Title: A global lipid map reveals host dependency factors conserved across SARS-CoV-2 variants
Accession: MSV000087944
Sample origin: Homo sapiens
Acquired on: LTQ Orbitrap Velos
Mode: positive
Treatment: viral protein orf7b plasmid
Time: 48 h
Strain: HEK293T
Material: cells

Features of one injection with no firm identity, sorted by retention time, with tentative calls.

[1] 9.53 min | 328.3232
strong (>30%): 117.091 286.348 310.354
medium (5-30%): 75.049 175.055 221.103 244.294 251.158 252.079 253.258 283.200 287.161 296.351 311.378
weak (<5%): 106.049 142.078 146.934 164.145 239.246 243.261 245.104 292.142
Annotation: Ion formula probably C20H42NO2+. Some main peaks are unassigned, so the spectrum may be mixed.

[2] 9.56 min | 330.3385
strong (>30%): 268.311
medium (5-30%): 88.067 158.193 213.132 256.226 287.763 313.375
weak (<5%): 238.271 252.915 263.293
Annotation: Likely formula C20H40O2 ([M+NH4]+, ion C20H44NO2+).

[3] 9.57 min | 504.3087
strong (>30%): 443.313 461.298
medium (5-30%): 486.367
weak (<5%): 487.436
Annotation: Ion formula probably C23H48NNaO7P+. A better scan would help confirm this.
